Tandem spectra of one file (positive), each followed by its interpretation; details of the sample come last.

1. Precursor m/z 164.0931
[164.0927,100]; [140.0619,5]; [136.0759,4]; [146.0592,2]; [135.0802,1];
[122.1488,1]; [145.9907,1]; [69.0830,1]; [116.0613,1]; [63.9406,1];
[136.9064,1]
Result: By mass alone: 136.0759 C8H10NO+, 135.0802 C9H11O+. tR 1.1 min.

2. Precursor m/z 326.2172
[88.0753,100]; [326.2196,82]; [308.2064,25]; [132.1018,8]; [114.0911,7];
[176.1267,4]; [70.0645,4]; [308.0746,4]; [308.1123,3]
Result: Ranked ion formulas (unconfirmed): C14H32NO7+ (54% of fragment height). Top candidate: [M+H]+ of C14H31NO7. Assuming C14H32NO7+: fragments: 308.2064 C14H30NO6+, 176.1267 C8H18NO3+, 132.1018 C6H14NO2+, 114.0911 C6H12NO+, 88.0753 C4H10NO+, 70.0645 C4H8N+. Mass differences fit H2O to 308.2064. tR 1.3 min.

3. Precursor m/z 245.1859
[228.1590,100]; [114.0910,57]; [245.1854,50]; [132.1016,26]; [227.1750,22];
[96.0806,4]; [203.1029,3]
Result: Likely N-(6-aminohexanoyl)-6-aminohexanoic acid, NCCCCCC(=O)NCCCCCC(=O)O (C12H24N2O3, [M+H]+). Likely class: Fatty Acyls. (p = 0.74). tR 1.5 min.
Fragment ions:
- 114.0910 C6H12NO+ from *C(=O)CCCCCN
- 132.1016 C6H14NO2+ from *NCCCCCC(=O)O
- 227.1750 C12H23N2O2+ (H2O lost)
- 228.1590 C12H22NO3+ (NH3 lost)
- 245.1854 C12H25N2O3+ precursor
Possible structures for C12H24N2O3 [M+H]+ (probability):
- N-(6-aminohexanoyl)-6-aminohexanoic acid, NCCCCCC(=O)NCCCCCC(=O)O, p=0.74
- other, p=0.26

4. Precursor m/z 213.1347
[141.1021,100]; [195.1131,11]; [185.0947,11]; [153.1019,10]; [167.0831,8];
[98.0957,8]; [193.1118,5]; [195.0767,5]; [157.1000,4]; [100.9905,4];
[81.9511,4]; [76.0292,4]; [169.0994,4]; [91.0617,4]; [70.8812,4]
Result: Ranked ion formulas (unconfirmed): C9H17N4O2+ (41% of fragment height). By mass alone: 153.1019 C8H13N2O+, 141.1021 C7H13N2O+, 98.0957 C6H12N+. tR 1.6 min.

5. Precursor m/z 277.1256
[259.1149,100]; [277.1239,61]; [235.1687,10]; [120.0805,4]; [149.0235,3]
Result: Ranked ion formulas (unconfirmed): C16H21O2S+ (40% of fragment height). Mass differences fit H2O to 259.1149. tR 2.1 min.

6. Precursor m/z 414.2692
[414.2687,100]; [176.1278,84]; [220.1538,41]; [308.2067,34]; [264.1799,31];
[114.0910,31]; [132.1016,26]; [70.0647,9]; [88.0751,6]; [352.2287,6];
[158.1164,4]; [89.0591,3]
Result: Likely formula C18H39NO9 ([M+H]+, ion C18H40NO9+). (p = 0.81). tR 2.7 min.
Fragment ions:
- 70.0647 C4H8N+
- 88.0751 C4H10NO+
- 114.0910 C6H12NO+
- 132.1016 C6H14NO2+
- 158.1164 C8H16NO2+
- 176.1278 C8H18NO3+
- 220.1538 C10H22NO4+ (C8H18O5 lost)
- 264.1799 C12H26NO5+ (C6H14O4 lost)
- 308.2067 C14H30NO6+ (C4H10O3 lost)
- 414.2687 C18H40NO9+ precursor
Possible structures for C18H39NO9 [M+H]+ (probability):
- OCCOCCOCCNCCOCCOCCOCCOCCOCCO, p=0.19
- OCCOCCOCCN(CCOCCOCCO)CCOCCOCCO, p=0.11
- OCCOCCOCCOCCOCCN(CCOCCO)CCOCCO (in silico), p=0.03
- other, p=0.67

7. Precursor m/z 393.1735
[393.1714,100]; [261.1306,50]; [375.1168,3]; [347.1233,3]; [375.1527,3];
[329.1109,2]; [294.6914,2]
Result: Ion formula probably C15H30NaO10+. (p = 0.78). tR 3.1 min.
Fragment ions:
- 261.1306 C10H22NaO6+ (C5H8O4 lost)
- 393.1714 C15H30NaO10+ precursor

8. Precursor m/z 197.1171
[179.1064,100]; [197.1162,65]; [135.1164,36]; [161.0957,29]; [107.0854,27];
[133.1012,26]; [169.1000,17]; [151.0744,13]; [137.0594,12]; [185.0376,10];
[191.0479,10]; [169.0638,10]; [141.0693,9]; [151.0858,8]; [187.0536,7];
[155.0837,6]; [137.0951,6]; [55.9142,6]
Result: Tentatively Loliolide, CC1(C)CC(O)CC2(C)OC(=O)C=C12 or a related isomer (C11H16O3, [M+H]+). (p = 0.53). tR 3.3 min.
Fragment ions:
- 107.0854 C8H11+ (C3H6O3 lost)
- 133.1012 C10H13+ (CH2O2 + H2O lost)
- 135.1164 C10H15+ (CH2O3 lost)
- 137.0594 C8H9O2+ (C3H8O lost)
- 137.0951 C9H13O+ (C2H4O2 lost)
- 151.0744 C9H11O2+ (C2H6O lost)
- 161.0957 C11H13O+ (2 H2O lost)
- 179.1064 C11H15O2+ (H2O lost)
- 197.1162 C11H17O3+ precursor
Possible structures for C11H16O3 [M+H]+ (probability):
- Loliolide, CC1(C)CC(O)CC2(C)OC(=O)C=C12, p=0.41
- other, p=0.59

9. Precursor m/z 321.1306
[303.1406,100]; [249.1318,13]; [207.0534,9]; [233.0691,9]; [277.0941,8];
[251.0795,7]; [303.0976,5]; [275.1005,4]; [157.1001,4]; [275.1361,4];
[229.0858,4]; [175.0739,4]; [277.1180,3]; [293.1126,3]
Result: Composition C12H26KO7+; not identified further. Another ion of the same compound would help confirm this. Some main peaks are unassigned, so the spectrum may be mixed. tR 3.6 min.

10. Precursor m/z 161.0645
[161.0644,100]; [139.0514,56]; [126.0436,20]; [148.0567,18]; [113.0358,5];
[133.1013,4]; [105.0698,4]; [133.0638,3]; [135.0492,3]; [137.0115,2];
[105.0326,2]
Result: Unknown. tR 3.7 min.

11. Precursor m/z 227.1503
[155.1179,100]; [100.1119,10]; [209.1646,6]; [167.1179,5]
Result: Ranked ion formulas (unconfirmed): C10H19N4O2+ (76% of fragment height). By mass alone: 155.1179 C8H15N2O+, 100.1119 C6H14N+. tR 3.7 min.

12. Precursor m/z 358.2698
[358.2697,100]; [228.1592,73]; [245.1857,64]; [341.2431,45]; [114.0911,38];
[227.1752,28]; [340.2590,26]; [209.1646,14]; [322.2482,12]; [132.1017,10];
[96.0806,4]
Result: Likely 6-[6-(6-aminohexanoylamino)hexanoylamino]hexanoic acid, NCCCCCC(=O)NCCCCCC(=O)NCCCCCC(=O)O (C18H35N3O4, [M+H]+). (p = 0.70). tR 3.9 min.
Fragment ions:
- 96.0806 C6H10N+
- 114.0911 C6H12NO+ from *C(=O)CCCCCN
- 132.1017 C6H14NO2+ from *NCCCCCC(=O)O
- 209.1646 C12H21N2O+ (C6H15NO3 lost)
- 227.1752 C12H23N2O2+ from *C(=O)CCCCCNC(=O)CCCCCN
- 228.1592 C12H22NO3+ from *CCCCCC(=O)NCCCCCC(=O)O
- 245.1857 C12H25N2O3+ from *NCCCCCC(=O)NCCCCCC(=O)O
- 322.2482 C18H32N3O2+ (2 H2O lost)
- 340.2590 C18H34N3O3+ (H2O lost)
- 341.2431 C18H33N2O4+ (NH3 lost)
- 358.2697 C18H36N3O4+ precursor
Possible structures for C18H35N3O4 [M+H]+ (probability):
- 6-[6-(6-aminohexanoylamino)hexanoylamino]hexanoic acid, NCCCCCC(=O)NCCCCCC(=O)NCCCCCC(=O)O, p=0.70
- other, p=0.30

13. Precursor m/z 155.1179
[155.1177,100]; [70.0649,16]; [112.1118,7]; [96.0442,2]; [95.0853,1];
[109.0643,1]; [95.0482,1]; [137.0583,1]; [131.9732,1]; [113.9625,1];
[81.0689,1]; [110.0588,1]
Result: Likely formula C8H14N2O ([M+H]+, ion C8H15N2O+). (p = 0.71). tR 4.0 min.
Fragment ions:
- 70.0649 C4H8N+ (C4H7NO lost)
- 81.0689 C6H9+ (C2H6N2O lost)
- 95.0482 C6H7O+ (C2H8N2 lost)
- 95.0853 C7H11+ (CH4N2O lost)
- 96.0442 C5H6NO+ (C3H9N lost)
- 109.0643 C7H9O+ (CH6N2 lost)
- 112.1118 C7H14N+ (HNCO lost)
- 155.1177 C8H15N2O+ precursor

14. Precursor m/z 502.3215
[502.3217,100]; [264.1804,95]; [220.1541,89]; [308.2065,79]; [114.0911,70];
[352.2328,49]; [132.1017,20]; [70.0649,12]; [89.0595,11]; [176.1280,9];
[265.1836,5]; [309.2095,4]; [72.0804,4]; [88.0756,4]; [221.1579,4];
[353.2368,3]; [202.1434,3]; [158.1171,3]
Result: Ion formula probably C22H48NO11+. (p = 0.63). tR 4.1 min.
Fragment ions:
- 70.0649 C4H8N+
- 89.0595 C4H9O2+
- 114.0911 C6H12NO+
- 132.1017 C6H14NO2+
- 176.1280 C8H18NO3+
- 220.1541 C10H22NO4+
- 264.1804 C12H26NO5+
- 308.2065 C14H30NO6+ (C8H18O5 lost)
- 352.2328 C16H34NO7+ (C6H14O4 lost)
- 502.3217 C22H48NO11+ precursor
Possible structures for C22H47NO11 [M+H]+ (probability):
- OCCOCCOCCOCCNCCOCCOCCOCCOCCOCCOCCO, p=0.09
- OCCOCCOCCOCCOCCNCCOCCOCCOCCOCCOCCO, p=0.07
- OCCOCCOCCOCCOCCN(CCO)CCOCCOCCOCCOCCO (in silico), p=0.03
- OCCOCCOCCOCCN(CCOCCOCCO)CCOCCOCCOCCO (in silico), p=0.03
- other, p=0.78

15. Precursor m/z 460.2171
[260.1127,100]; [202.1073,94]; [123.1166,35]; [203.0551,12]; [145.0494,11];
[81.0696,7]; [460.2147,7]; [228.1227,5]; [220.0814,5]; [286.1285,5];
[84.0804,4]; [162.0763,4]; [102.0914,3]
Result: Ion formula probably C21H34NO10+. (p = 0.58). tR 4.2 min.
Fragment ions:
- 81.0696 C6H9+
- 84.0804 C5H10N+
- 123.1166 C9H15+
- 145.0494 C6H9O4+
- 162.0763 C6H12NO4+
- 202.1073 C9H16NO4+
- 203.0551 C8H11O6+
- 220.0814 C8H14NO6+
- 228.1227 C11H18NO4+
- 260.1127 C11H18NO6+
- 286.1285 C13H20NO6+ (C8H14O4 lost)
- 460.2147 C21H34NO10+ precursor
Possible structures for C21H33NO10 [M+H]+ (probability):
- CC1(C)CC(OC(=O)CCC(=O)O)CC(C)(C)N1CCOC(=O)CCC(=O)OCC(=O)O (in silico), p=0.11
- other, p=0.89

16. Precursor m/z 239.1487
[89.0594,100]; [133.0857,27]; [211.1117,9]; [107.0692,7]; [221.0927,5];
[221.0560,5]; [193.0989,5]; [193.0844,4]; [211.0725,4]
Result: Tentatively pentaethylene glycol, OCCOCCOCCOCCOCCO or a related isomer (C10H22O6, [M+H]+). A better scan would help confirm this. (p = 0.55). tR 4.5 min.
Fragment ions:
- 89.0594 C4H9O2+ (C6H14O4 lost)
- 107.0692 C4H11O3+ (C6H12O3 lost)
- 133.0857 C6H13O3+ (C4H10O3 lost)
Possible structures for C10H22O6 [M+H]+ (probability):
- pentaethylene glycol, OCCOCCOCCOCCOCCO, p=0.38
- 2-[2-[1-[2-(2-hydroxyethoxy)ethoxy]ethoxy]ethoxy]ethanol, CC(OCCOCCO)OCCOCCO, p=0.03
- other, p=0.59

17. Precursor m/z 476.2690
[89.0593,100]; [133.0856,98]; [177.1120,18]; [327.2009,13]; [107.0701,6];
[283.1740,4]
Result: Likely formula C19H38O12 ([M+NH4]+, ion C19H42NO12+). (p = 0.79). tR 4.7 min.
Fragment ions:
- 89.0593 C4H9O2+
- 107.0701 C4H11O3+
- 133.0856 C6H13O3+
- 177.1120 C8H17O4+
- 283.1740 C12H27O7+ (C7H15NO5 lost)
- 327.2009 C14H31O8+ (C5H11NO4 lost)
Possible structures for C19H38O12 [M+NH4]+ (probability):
- OCCOCCOCCOCCOCCOCCOCCOC1OCC(O)C(O)C1O (in silico), p=0.14
- OCCOCCOCCOCCOCCOCCOCCOC1OC(CO)C(O)C1O (in silico), p=0.03
- other, p=0.83

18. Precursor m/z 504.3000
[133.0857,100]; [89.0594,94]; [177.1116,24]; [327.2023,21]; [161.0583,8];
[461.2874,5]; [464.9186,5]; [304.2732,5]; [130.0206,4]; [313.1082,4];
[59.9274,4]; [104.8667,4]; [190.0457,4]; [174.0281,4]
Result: By mass alone: 133.0857 C6H13O3+, 89.0594 C4H9O2+. tR 4.7 min.

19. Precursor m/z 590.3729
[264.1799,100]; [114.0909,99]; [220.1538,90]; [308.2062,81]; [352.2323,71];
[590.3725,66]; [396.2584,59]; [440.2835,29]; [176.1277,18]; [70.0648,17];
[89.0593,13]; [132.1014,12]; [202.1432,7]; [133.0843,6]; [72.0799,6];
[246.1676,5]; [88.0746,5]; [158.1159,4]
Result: Ion formula probably C26H56NO13+. (p = 0.53). tR 5.0 min.
Fragment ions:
- 70.0648 C4H8N+
- 72.0799 C4H10N+
- 88.0746 C4H10NO+
- 89.0593 C4H9O2+
- 114.0909 C6H12NO+
- 132.1014 C6H14NO2+
- 176.1277 C8H18NO3+
- 202.1432 C10H20NO3+
- 220.1538 C10H22NO4+
- 264.1799 C12H26NO5+
- 308.2062 C14H30NO6+
- 352.2323 C16H34NO7+
- 396.2584 C18H38NO8+ (C8H18O5 lost)
- 440.2835 C20H42NO9+ (C6H14O4 lost)
- 590.3725 C26H56NO13+ precursor
Possible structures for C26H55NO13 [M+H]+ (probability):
- OCCOCCOCCOCCOCCOCCNCCOCCOCCOCCOCCOCCOCCO, p=0.06
- NCCOCCOCCOCCOCCOCCOCCOCCOCCOCCOCCOCCOCCO, p=0.05
- other, p=0.89

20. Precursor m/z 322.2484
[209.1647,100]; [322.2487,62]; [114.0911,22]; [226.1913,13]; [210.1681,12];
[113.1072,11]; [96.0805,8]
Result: Ion formula probably C18H32N3O2+. (p = 0.83). tR 5.2 min.
Fragment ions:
- 96.0805 C6H10N+
- 113.1072 C6H13N2+
- 114.0911 C6H12NO+
- 209.1647 C12H21N2O+ (C6H11NO lost)
- 226.1913 C12H24N3O+ (C6H8O lost)
- 322.2487 C18H32N3O2+ precursor

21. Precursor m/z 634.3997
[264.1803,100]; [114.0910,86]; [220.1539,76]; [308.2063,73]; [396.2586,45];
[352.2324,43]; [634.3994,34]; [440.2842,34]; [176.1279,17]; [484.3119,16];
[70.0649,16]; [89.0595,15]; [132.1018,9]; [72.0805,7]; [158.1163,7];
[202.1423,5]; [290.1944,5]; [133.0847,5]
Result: Ion formula probably C28H60NO14+. (p = 0.59). tR 5.3 min.
Fragment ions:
- 70.0649 C4H8N+
- 72.0805 C4H10N+
- 89.0595 C4H9O2+
- 114.0910 C6H12NO+
- 132.1018 C6H14NO2+
- 133.0847 C6H13O3+
- 158.1163 C8H16NO2+
- 176.1279 C8H18NO3+
- 202.1423 C10H20NO3+
- 220.1539 C10H22NO4+
- 264.1803 C12H26NO5+
- 308.2063 C14H30NO6+
- 352.2324 C16H34NO7+
- 396.2586 C18H38NO8+
- 440.2842 C20H42NO9+ (C8H18O5 lost)
- 484.3119 C22H46NO10+ (C6H14O4 lost)
- 634.3994 C28H60NO14+ precursor
Possible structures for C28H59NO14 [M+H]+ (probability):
- NCCOCCOCCOCCOCCOCCOCCOCCOCCOCCOCCOCCOCCOCCO, p=0.06
- OCCOCCOCCOCCOCCOCCOCCNCCOCCOCCOCCOCCOCCOCCO, p=0.06
- OCCOCCOCCOCCOCCOCCNCCOCCOCCOCCOCCOCCOCCOCCO, p=0.05
- other, p=0.83

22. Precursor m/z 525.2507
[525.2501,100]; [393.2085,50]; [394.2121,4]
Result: Likely formula C21H42O13 ([M+Na]+, ion C21H42NaO13+). Another ion of the same compound would help confirm this. (p = 0.86). tR 5.3 min.
Fragment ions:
- 393.2085 C16H34NaO9+ (C5H8O4 lost)
- 525.2501 C21H42NaO13+ precursor

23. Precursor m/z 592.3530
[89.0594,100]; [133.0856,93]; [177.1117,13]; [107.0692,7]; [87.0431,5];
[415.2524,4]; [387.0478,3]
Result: Likely formula C25H50O14 ([M+NH4]+, ion C25H54NO14+). (p = 0.84). tR 5.7 min.
Fragment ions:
- 87.0431 C4H7O2+
- 89.0594 C4H9O2+
- 107.0692 C4H11O3+
- 133.0856 C6H13O3+
- 177.1117 C8H17O4+
Possible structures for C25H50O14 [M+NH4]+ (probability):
- O=C(O)CCOCCOCCOCCOCCOCCOCCOCCOCCOCCOCCOCCO, p=0.13
- O=COCCOCCOCCOCCOCCOCCOCCOCCOCCOCCOCCOCCO (in silico), p=0.12
- COC(=O)COCCOCCOCCOCCOCCOCCOCCOCCOCCOCCOCCO, p=0.09
- other, p=0.66

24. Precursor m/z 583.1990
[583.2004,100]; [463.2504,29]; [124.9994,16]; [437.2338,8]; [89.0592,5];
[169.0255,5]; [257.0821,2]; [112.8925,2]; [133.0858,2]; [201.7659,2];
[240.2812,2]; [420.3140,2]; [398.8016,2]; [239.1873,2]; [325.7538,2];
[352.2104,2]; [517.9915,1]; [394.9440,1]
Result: By mass alone: 133.0858 C6H13O3+, 89.0592 C4H9O2+. tR 6.2 min.

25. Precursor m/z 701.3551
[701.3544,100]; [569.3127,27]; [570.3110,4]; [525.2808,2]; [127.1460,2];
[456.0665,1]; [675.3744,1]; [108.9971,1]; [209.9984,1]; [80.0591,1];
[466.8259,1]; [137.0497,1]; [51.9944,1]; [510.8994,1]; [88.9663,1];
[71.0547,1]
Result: Likely formula C29H58O17 ([M+Na]+, ion C29H58NaO17+). Another ion of the same compound would help confirm this. (p = 0.88). tR 6.7 min.
Fragment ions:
- 569.3127 C24H50NaO13+ (C5H8O4 lost)
- 701.3544 C29H58NaO17+ precursor

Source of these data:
Source given for the study: environmental samples
MS platform: Q Exactive
Preparation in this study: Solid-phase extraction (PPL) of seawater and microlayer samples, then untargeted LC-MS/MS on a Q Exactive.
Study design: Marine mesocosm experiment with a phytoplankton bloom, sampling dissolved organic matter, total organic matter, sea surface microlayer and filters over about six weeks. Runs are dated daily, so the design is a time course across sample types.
Sample metadata: setting: seaspray mesocosm; material: sea surface microlayer; extract: solid-phase extraction (PPL)
Data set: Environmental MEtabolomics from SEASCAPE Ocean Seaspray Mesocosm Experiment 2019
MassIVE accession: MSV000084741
